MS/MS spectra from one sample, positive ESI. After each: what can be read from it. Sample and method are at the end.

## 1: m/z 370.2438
#1 70.0655,67
#2 72.0811,8
#3 73.0287,18 <C3H5O2+>
#4 84.0809,3
#5 86.0965,12
#6 87.0442,27 <C4H7O2+>
#7 89.0598,100 <C4H9O2+>
#8 110.0713,7
#9 115.0754,71 <C6H11O2+>
#10 129.1021,3
#11 131.0703,4
#12 133.0860,53
#13 159.1019,5 <C8H15O3+>
#14 177.1122,11 <C8H17O4+>
#15 215.1393,18
#16 253.0930,9
#17 315.1567,4
Composition C16H36NO8+; not identified further. This scan alone may not settle the call. Confidence 0.95. Eluted at 2.8 min.

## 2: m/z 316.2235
#1 67.0546,4
#2 70.0654,6 <C4H8N+>
#3 72.0811,8 <C4H10N+>
#4 81.0700,9 <C6H9+>
#5 84.0809,4 <C5H10N+>
#6 85.0285,5 <C4H5O2+>
#7 86.0965,100 <C5H12N+>
#8 93.0700,6 <C7H9+>
#9 95.0856,6 <C7H11+>
#10 107.0855,6 <C8H11+>
#11 109.1013,5 <C8H13+>
#12 120.0809,5 <C8H10N+>
#13 122.0271,16
#14 132.1019,9 <C6H14NO2+>
#15 149.1326,24 <C11H17+>
#16 157.1337,80 <C8H17N2O+>
#17 177.1272,4 <C12H17O+>
#18 185.1286,27 <C9H17N2O2+>
#19 195.1378,6 <C12H19O2+>
#20 245.1859,4
#21 270.1530,4
#22 299.1314,4
[M+H]+ of C15H29N3O4; a weak lead is Ala-Leu-Ile, CCC(C)C(NC(=O)C(CC(C)C)NC(=O)C(C)N)C(=O)O or something close to it. Confidence 0.51. Eluted at 2.9 min.

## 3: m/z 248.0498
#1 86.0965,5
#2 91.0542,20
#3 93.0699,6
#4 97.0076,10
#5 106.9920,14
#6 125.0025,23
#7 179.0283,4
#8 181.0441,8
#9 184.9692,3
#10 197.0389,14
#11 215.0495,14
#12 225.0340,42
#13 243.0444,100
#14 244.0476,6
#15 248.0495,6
Fragments with one fitting formula: 93.0699 C7H9+, 91.0542 C7H7+. No formula scored well. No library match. Eluted at 2.8 min.

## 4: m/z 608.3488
#1 70.0653,24
#2 72.0810,7
#3 74.0603,20
#4 84.0811,6
#5 86.0966,45
#6 87.0438,10 <C4H7O2+>
#7 89.0597,100 <C4H9O2+>
#8 120.0803,5
#9 129.1023,7
#10 130.0863,35
#11 132.1027,5
#12 133.0859,60
#13 136.0760,5
#14 138.0553,16
#15 150.1124,5 <C6H16NO3+>
#16 173.1286,61
#17 177.1119,13 <C8H17O4+>
#18 201.1236,25
#19 215.1387,12
#20 233.1500,5
#21 249.1167,32
#22 288.1550,5
Composition C25H54NO15+; not identified further. Class: Organooxygen compounds. This scan alone may not settle the call. Confidence 0.91. Eluted at 2.7 min.

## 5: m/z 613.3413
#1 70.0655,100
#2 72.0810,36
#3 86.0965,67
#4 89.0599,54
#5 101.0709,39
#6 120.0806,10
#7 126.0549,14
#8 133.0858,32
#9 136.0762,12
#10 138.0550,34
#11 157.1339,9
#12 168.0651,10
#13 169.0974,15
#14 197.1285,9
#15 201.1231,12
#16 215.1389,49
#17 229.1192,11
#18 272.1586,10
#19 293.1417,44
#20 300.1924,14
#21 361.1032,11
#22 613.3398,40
Fragments with one fitting formula: 169.0974 C8H13N2O2+, 157.1339 C8H17N2O+, 138.0550 C7H8NO2+, 136.0762 C8H10NO+, 126.0549 C6H8NO2+, 120.0806 C8H10N+, 101.0709 C4H9N2O+, 89.0599 C4H9O2+, 86.0965 C5H12N+, 72.0810 C4H10N+, 70.0655 C4H8N+. No formula scored well. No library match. Eluted at 2.9 min.

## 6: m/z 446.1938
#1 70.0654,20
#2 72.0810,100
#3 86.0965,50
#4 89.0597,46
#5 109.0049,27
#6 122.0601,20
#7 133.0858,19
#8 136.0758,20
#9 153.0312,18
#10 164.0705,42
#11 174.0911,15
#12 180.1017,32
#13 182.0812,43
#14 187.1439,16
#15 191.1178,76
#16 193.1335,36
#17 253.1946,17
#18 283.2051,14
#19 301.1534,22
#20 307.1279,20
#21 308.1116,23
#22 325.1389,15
Fragments with one fitting formula: 136.0758 C8H10NO+, 122.0601 C7H8NO+, 89.0597 C4H9O2+, 86.0965 C5H12N+, 72.0810 C4H10N+, 70.0654 C4H8N+. Formula candidates: C22H28N3O7+, score 0.09. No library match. Eluted at 3.1 min.

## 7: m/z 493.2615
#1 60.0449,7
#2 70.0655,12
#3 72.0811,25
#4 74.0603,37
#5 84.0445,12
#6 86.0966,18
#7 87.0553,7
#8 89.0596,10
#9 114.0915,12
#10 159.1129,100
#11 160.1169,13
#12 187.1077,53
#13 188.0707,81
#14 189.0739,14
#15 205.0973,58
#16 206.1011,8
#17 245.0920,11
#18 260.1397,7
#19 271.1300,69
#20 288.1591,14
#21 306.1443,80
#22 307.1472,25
Fragments with one fitting formula: 159.1129 C7H15N2O2+, 114.0915 C6H12NO+, 89.0596 C4H9O2+, 87.0553 C3H7N2O+, 86.0966 C5H12N+, 84.0445 C4H6NO+, 74.0603 C3H8NO+, 72.0811 C4H10N+, 70.0655 C4H8N+, 60.0449 C2H6NO+. No formula scored well. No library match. Eluted at 2.8 min.

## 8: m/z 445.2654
#1 70.0654,27 <C4H8N+>
#2 72.0811,60 <C4H10N+>
#3 86.0965,96 <C5H12N+>
#4 87.0441,18 <C4H7O2+>
#5 89.0597,76 <C4H9O2+>
#6 101.0597,100 <C5H9O2+>
#7 102.0630,8
#8 133.0859,41
#9 136.0756,11 <C8H10NO+>
#10 145.0497,10 <C6H9O4+>
#11 145.0861,14 <C7H13O3+>
#12 164.0706,11 <C9H10NO2+>
#13 177.1123,10 <C8H17O4+>
#14 186.1238,14 <C8H16N3O2+>
#15 187.1079,38 <C8H15N2O3+>
#16 191.1179,16 <C11H15N2O+>
#17 201.0871,9 <C8H13N2O4+>
#18 214.1183,10 <C9H16N3O3+>
#19 215.1028,23 <C9H15N2O4+>
#20 231.1704,24 <C11H23N2O3+>
#21 245.1861,8 <C12H25N2O3+>
#22 302.1495,10
Best ion formula, uncertain: C20H37N4O7+. Confidence 0.53. Eluted at 2.8 min.

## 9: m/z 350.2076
#1 70.0654,4 <C4H8N+>
#2 72.0810,4
#3 86.0965,100 <C5H12N+>
#4 87.0440,5 <C4H7O2+>
#5 89.0597,11
#6 120.0807,92 <C8H10N+>
#7 121.0840,4
#8 132.0808,5 <C9H10N+>
#9 132.1019,10 <C6H14NO2+>
#10 133.0858,5
#11 157.1336,87 <C8H17N2O+>
#12 158.1374,3
#13 166.0863,15 <C9H12NO2+>
#14 185.1284,24 <C9H17N2O2+>
#15 191.1177,30 <C11H15N2O+>
#16 203.1391,8 <C9H19N2O3+>
#17 219.1128,16 <C12H15N2O2+>
[M+H]+ of C18H27N3O4; a weak lead is Ala-Phe-Ile, CCC(C)C(NC(=O)C(Cc1ccccc1)NC(=O)C(C)N)C(=O)O or something close to it. Confidence 0.51. Eluted at 3.1 min.
Structure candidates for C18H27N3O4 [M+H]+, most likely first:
  Ala-Phe-Leu, CC(C)CC(NC(=O)C(Cc1ccccc1)NC(=O)C(C)N)C(=O)O, p=0.16
  Ala-Phe-Ile, CCC(C)C(NC(=O)C(Cc1ccccc1)NC(=O)C(C)N)C(=O)O, p=0.12
  something else, p=0.72

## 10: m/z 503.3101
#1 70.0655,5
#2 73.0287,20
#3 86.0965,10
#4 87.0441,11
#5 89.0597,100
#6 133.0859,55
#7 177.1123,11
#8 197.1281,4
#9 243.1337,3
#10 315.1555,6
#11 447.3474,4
Fragments with one fitting formula: 89.0597 C4H9O2+, 87.0441 C4H7O2+, 86.0965 C5H12N+, 73.0287 C3H5O2+. Formula candidates: C28H43N2O6+, score 0.28. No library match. Eluted at 3.0 min.

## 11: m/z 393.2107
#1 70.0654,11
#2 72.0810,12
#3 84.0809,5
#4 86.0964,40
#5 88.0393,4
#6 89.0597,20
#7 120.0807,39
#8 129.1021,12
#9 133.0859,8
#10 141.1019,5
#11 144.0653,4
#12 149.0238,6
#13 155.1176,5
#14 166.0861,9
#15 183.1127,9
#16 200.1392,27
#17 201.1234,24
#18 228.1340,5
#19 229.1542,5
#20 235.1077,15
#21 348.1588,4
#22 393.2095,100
Fragments with one fitting formula: 144.0653 C6H10NO3+, 120.0807 C8H10N+, 89.0597 C4H9O2+, 88.0393 C3H6NO2+, 86.0964 C5H12N+, 84.0809 C5H10N+, 72.0810 C4H10N+, 70.0654 C4H8N+. No formula scored well. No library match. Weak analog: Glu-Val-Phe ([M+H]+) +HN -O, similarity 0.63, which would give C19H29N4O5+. Eluted at 3.1 min.

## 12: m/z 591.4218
#1 72.0810,4
#2 87.0441,11 <C4H7O2+>
#3 89.0597,100
#4 116.0707,3
#5 116.1070,7
#6 131.0704,3
#7 133.0859,65
#8 158.1176,8
#9 177.1123,16
#10 591.4212,4 <C33H60NaO7+ precursor>
Best ion formula, uncertain: C33H60NaO7+. The call may need more than this one scan. Confidence 0.53. Eluted at 2.9 min.
Structure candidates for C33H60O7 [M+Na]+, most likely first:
  CCCC(C)C=C(C)C(O)C(C)C=CCCC(O)C(C)C(O)C(C)C(O)C(C)C1OC(C(C)C(=O)O)CCC1C, p=0.22
  CCCCCCCCCCCCC(O)C1CCC(C(O)CCC(O)CCCCCC2CC(CC(C)=O)C(=O)O2)O1, p=0.05
  CCCC(O)C=C(C)C(C)C(C)C=CCCC(O)C(C)C(O)C(C)C(O)C(C)C1OC(C(C)C(=O)O)CCC1C, p=0.03
  something else, p=0.70

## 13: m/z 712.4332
#1 79.0545,30 <C6H7+>
#2 81.0336,41 <C5H5O+>
#3 81.0700,21 <C6H9+>
#4 83.0493,30 <C5H7O+>
#5 86.0966,12 <C5H12N+>
#6 87.0441,100 <C4H7O2+>
#7 89.0596,77 <C4H9O2+>
#8 91.0541,18 <C7H7+>
#9 93.0699,17 <C7H9+>
#10 95.0491,23 <C6H7O+>
#11 95.0855,13 <C7H11+>
#12 97.0648,13 <C6H9O+>
#13 105.0698,21 <C8H9+>
#14 107.0491,15 <C7H7O+>
#15 113.0595,22 <C6H9O2+>
#16 123.0804,11 <C8H11O+>
#17 129.0547,13 <C6H9O3+>
#18 131.0703,11 <C6H11O3+>
#19 131.0854,22 <C10H11+>
#20 133.0859,39
#21 138.0549,12 <C7H8NO2+>
#22 177.1125,11 <C8H17O4+>
Best ion formula, uncertain: C30H66NO17+. This ion alone may not settle the call. Confidence 0.77. Eluted at 3.1 min.

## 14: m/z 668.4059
#1 59.0496,3
#2 69.0339,4
#3 73.0288,5 <C3H5O2+>
#4 73.0651,4
#5 79.0544,3
#6 81.0337,5 <C5H5O+>
#7 86.0967,3
#8 87.0442,100 <C4H7O2+>
#9 89.0598,54 <C4H9O2+>
#10 95.0492,7 <C6H7O+>
#11 113.0598,23 <C6H9O2+>
#12 117.0910,4 <C6H13O2+>
#13 129.0546,3
#14 131.0703,11 <C6H11O3+>
#15 133.0860,29
#16 138.0553,5 <C7H8NO2+>
#17 157.0864,4 <C8H13O3+>
#18 175.0970,5 <C8H15O4+>
#19 177.1126,8 <C8H17O4+>
#20 447.3464,4
Best ion formula, uncertain: C28H62NO16+. This ion alone may not settle the call. Confidence 0.67. Eluted at 3.0 min.

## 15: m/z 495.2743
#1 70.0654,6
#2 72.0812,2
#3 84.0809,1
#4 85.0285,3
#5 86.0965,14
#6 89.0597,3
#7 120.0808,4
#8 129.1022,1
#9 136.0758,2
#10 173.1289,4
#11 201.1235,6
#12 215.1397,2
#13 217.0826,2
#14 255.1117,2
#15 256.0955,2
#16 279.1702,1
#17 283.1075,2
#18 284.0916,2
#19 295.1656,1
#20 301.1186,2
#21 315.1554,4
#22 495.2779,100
Fragments with one fitting formula: 136.0758 C8H10NO+, 129.1022 C6H13N2O+, 120.0808 C8H10N+, 89.0597 C4H9O2+, 86.0965 C5H12N+, 85.0285 C4H5O2+, 84.0809 C5H10N+, 72.0812 C4H10N+, 70.0654 C4H8N+. No formula scored well. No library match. Eluted at 3.0 min.

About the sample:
Organism: Homo sapiens
Acquired on: Q Exactive
Study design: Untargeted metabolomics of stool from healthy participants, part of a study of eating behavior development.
Method: C18 RP-UHPLC, Q Exactive, positive mode
Clinical group: healthy
Extract: ethanol-water (9:1)
Material: stool
Data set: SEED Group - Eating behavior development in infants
